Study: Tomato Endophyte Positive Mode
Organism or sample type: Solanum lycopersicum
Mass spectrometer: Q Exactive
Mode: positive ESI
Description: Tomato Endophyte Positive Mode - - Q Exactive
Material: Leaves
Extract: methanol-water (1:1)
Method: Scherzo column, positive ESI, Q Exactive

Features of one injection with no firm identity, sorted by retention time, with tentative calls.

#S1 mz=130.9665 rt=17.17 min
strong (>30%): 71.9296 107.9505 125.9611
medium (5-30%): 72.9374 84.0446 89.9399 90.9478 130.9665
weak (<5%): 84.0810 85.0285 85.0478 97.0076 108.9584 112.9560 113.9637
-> Reads as inorganic or metal-containing ion.

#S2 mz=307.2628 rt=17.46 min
strong (>30%): 81.0702 [C6H9+] 84.0446 95.0857 [C7H11+] 109.1013 [C8H13+] 113.0344 123.1169 [C9H15+] 130.0503 307.2618 [C20H35O2+ (precursor)]
medium (5-30%): 76.0396 79.0548 [C6H7+] 83.0857 [C6H11+] 91.0543 [C7H7+] 93.0701 [C7H9+] 98.9845 105.0703 [C8H9+] 107.0854 [C8H11+] 121.1015 [C9H13+] 131.0451 131.0859 [C10H11+] 135.1171 [C10H15+] 136.0396 177.0336 179.0460 187.1488 195.0058 231.0428 243.2113 [C18H27+ (C2H8O2 lost)] 261.2213 [C18H29O+ (C2H6O lost)]
-> A weak lead: FA 18:3 ethyl ester, C20H34O2, [M+H]+.

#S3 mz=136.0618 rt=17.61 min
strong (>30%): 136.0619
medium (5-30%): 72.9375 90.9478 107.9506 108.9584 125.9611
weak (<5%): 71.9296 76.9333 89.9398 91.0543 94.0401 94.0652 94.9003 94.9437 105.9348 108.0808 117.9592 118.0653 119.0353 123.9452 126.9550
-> Best ion formula, uncertain: C5H6N5+.

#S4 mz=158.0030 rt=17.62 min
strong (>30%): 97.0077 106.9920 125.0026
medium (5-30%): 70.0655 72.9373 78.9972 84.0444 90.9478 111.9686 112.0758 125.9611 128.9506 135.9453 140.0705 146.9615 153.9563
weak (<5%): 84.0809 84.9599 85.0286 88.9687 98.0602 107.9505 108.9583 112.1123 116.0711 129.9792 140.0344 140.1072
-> Unknown.

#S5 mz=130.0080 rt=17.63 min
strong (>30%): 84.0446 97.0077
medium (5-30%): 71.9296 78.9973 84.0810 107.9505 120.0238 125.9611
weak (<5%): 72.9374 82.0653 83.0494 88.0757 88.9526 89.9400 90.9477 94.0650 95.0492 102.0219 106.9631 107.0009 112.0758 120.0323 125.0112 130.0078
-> Probably not a sample metabolite as such: aluminium adduct ion, AlC3H5NO3+.

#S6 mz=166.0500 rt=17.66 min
strong (>30%): 166.0501 [C8H8NO3+ (precursor)]
medium (5-30%): 95.0492 [C6H7O+ (C2HNO2 lost)] 110.0602 [C6H8NO+ (C2O2 lost)] 120.0809 142.9670 151.0266 [C7H5NO3+•]
weak (<5%): 83.9298 107.0367 107.0492 [C7H7O+ (CHNO2 lost)] 108.0444 [C6H6NO+ (C2H2O2 lost)] 122.0600 [C7H8NO+ (CO2 lost)] 123.0440 [C7H7O2+ (HNCO lost)] 138.0551 [C7H8NO2+ (CO lost)] 138.0915 141.0547 148.0475
-> C8H8NO3+; most likely C8H7NO3 as [M+H]+. No structure assigned.
Candidates for C8H7NO3 [M+H]+, with the chance of each: 23% Coixol, COc1ccc2nc(O)oc2c1; 11% 5-methoxy-3H-1,3-benzoxazol-2-one, COc1ccc2oc(=O)[nH]c2c1; 66% other

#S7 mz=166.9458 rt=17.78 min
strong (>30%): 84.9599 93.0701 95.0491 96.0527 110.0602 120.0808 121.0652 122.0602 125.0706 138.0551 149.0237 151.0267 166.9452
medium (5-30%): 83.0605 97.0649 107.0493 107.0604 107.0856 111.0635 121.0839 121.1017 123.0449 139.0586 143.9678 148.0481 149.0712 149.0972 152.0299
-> No confident match or formula.

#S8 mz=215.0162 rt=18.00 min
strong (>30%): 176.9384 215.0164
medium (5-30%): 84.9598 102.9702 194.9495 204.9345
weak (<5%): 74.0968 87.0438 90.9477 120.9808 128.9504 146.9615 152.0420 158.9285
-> Reads as inorganic or metal-containing ion.
